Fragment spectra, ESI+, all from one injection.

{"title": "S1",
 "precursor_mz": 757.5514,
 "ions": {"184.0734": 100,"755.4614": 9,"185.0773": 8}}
Likely formula C41H74NO8P ([M+NH4]+, ion C41H78N2O8P+). (p = 0.81). tR 19.1 min.
Peaks:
184.0734 C5H15NO4P+

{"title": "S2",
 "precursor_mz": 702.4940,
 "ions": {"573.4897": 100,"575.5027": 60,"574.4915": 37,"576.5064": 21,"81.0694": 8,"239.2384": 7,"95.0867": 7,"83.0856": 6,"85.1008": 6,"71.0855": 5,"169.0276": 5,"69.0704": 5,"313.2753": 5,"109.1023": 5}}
Candidate ion formulas, none certain: C41H68NO8+ 0.19. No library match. tR 19.2 min.

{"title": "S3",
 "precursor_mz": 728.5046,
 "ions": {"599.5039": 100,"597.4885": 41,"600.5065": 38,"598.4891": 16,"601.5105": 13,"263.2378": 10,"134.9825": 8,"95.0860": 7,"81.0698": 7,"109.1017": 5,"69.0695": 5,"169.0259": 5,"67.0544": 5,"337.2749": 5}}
Candidate ion formulas, none certain: C43H71NO6P+ 0.10. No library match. tR 19.3 min.

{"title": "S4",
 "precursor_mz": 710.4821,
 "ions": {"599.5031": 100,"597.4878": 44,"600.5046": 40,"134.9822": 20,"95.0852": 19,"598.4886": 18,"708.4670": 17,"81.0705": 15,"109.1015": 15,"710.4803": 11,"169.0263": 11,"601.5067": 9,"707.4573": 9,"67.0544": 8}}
No formula scored well. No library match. tR 19.3 min.

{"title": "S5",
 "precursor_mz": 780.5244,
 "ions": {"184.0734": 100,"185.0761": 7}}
Tentative composition C43H75NO9P+. tR 19.3 min.
Peaks:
184.0734 C5H15NO4P+

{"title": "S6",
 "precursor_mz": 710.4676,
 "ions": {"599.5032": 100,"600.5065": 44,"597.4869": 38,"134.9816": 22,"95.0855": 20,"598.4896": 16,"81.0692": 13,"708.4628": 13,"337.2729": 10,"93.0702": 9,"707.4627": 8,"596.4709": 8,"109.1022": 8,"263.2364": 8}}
No formula scored well. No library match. tR 19.3 min.

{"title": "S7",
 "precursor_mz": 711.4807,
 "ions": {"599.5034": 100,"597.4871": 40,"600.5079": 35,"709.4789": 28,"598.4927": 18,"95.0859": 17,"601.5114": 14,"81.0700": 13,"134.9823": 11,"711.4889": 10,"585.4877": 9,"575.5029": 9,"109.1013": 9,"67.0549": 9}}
No formula scored well. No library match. tR 19.4 min.

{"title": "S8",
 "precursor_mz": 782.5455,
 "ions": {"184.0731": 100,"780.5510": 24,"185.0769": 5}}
Tentative composition C43H77NO9P+. tR 19.4 min.
Peaks:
184.0731 C5H15NO4P+

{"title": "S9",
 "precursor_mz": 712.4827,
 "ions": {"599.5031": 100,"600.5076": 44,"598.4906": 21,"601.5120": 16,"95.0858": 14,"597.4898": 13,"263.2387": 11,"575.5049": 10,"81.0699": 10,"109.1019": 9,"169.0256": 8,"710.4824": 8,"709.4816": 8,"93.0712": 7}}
No formula scored well. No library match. tR 19.5 min.

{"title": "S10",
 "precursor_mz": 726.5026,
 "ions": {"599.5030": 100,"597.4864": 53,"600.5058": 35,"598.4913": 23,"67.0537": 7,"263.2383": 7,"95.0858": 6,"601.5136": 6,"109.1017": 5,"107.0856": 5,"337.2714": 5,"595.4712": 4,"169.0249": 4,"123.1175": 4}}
Tentative composition C38H74NNaO8P+. This ion alone may not settle the call. (p = 0.66). tR 19.6 min.
Peaks:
599.5030 C37H68NaO4+
263.2383 C18H31O+
123.1175 C9H15+
109.1017 C8H13+
107.0856 C8H11+
95.0858 C7H11+

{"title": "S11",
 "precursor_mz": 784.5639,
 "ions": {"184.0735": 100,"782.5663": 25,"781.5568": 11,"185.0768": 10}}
Tentative composition C43H79NO9P+. tR 19.7 min.
Peaks:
184.0735 C5H15NO4P+

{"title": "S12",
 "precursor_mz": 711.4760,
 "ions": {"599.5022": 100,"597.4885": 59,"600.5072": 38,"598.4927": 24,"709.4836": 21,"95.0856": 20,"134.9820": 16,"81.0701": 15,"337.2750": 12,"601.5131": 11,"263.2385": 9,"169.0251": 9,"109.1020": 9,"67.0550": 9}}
No formula scored well. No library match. tR 19.7 min.

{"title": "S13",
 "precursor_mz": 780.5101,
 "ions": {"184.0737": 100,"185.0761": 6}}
Tentative composition C43H75NO9P+. tR 19.8 min.
Peaks:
184.0737 C5H15NO4P+

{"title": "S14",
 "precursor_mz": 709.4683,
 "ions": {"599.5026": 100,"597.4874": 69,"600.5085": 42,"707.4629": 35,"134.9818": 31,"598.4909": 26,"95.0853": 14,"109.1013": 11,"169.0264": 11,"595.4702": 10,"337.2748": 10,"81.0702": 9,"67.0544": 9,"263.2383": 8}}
No formula scored well. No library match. tR 19.8 min.

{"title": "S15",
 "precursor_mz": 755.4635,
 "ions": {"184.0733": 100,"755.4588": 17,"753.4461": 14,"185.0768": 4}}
A weak lead: PS 33:6, C39H64NO10P, [M+NH4]+. (p = 0.53). tR 19.9 min.
Peaks:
755.4588 C39H68N2O10P+ precursor
184.0733 C5H15NO4P+

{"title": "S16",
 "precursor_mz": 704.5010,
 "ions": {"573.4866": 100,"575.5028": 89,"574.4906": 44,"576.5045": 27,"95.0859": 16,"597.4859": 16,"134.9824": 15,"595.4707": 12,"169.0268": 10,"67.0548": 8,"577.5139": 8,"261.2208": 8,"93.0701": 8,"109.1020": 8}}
No formula scored well. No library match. tR 19.9 min.

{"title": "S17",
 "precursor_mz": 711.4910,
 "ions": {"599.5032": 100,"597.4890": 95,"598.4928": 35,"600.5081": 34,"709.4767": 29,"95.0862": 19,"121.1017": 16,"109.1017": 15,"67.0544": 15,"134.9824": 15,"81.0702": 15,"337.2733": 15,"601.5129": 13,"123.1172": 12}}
No formula scored well. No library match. tR 20.0 min.

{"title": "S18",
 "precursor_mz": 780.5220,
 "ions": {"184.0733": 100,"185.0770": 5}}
Tentative composition C43H75NO9P+. tR 20.0 min.
Peaks:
184.0733 C5H15NO4P+

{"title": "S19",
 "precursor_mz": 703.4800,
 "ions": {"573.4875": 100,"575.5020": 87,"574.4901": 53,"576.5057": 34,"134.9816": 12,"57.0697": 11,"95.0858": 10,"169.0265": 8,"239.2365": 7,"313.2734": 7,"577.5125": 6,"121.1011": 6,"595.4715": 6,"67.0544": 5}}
No formula scored well. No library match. tR 20.0 min.

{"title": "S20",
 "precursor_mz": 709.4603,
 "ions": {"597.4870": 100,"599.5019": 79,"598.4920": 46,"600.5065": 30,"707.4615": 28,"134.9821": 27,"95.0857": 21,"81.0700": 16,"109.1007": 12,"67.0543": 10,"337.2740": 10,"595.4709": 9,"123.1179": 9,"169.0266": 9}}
No formula scored well. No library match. tR 20.1 min.

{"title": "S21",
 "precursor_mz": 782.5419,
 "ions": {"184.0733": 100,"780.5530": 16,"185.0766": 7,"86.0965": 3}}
Tentative composition C43H77NO9P+. tR 20.1 min.
Peaks:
184.0733 C5H15NO4P+

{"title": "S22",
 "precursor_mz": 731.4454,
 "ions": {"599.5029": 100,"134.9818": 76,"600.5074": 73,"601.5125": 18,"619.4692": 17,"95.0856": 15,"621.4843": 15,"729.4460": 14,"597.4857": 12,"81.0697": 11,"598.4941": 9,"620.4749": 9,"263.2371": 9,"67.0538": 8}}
No formula scored well. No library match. tR 20.1 min.

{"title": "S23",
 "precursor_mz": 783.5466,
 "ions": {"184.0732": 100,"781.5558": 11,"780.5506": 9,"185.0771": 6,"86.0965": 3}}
Tentative composition C43H77NO9P+. tR 20.1 min.

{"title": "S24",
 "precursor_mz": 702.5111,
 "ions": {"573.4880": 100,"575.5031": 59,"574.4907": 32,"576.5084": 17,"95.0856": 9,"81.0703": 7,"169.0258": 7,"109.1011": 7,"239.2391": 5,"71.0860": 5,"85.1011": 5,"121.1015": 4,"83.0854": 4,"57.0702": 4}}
Likely CCC=CCC=CCC=CCCCCCCCC(=O)OC(COC(=O)CCCCCCCCCCCCCCC)COP(=O)(O)OC or a close isomer (C38H69O8P, [M+NH4]+). Class: Glycerophospholipids. (p = 0.88). tR 20.6 min.
Peaks:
575.5031 C37H67O4+
573.4880 C37H65O4+
239.2391 C16H31O+
169.0258 C4H10O5P+
109.1011 C8H13+
95.0856 C7H11+
85.1011 C6H13+
81.0703 C6H9+
71.0860 C5H11+
Possible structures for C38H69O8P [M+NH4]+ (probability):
CCC=CCC=CCC=CCCCCCCCC(=O)OC(COC(=O)CCCCCCCCCCCCCCC)COP(=O)(O)OC: 0.37
CCC=CCC=CCC=CCCCCCCCC(=O)OCC(COP(=O)(O)OC)OC(=O)CCCCCCCCCCCCCCC (in silico): 0.03
something else: 0.60

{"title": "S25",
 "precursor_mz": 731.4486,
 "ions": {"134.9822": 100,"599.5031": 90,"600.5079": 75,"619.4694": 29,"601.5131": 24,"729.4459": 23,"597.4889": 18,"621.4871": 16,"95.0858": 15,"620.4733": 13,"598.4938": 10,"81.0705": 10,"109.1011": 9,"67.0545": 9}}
No formula scored well. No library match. tR 20.7 min.

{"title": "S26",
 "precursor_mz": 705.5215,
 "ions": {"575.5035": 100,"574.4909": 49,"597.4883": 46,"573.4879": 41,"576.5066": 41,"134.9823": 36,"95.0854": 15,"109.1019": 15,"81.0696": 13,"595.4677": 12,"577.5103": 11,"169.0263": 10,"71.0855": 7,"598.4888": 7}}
No formula scored well. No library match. tR 20.7 min.

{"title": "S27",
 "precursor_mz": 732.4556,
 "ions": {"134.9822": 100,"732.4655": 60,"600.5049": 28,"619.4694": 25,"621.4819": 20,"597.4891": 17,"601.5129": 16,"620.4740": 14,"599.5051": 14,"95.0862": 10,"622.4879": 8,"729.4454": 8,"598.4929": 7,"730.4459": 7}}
No formula scored well. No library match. tR 20.8 min.

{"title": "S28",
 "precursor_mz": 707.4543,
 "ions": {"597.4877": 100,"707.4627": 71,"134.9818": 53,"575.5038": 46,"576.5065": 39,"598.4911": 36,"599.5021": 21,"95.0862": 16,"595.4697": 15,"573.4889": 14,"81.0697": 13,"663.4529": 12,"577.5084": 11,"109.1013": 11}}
No formula scored well. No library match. tR 20.9 min.

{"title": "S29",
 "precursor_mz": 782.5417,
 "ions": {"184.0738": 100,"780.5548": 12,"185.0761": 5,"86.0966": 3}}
Tentative composition C43H77NO9P+. tR 20.9 min.

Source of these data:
MS platform: impact II
Run type: blank
Method: reversed-phase, positive mode
Dataset: MetaboLights MTBLS1572 - GNPS Comparison of Full-Scan, Data-Dependent, and Data-Independent Acquisition Modes in Liquid Chromatography-Mass Spectrometry Based Untargeted Metabolomics.
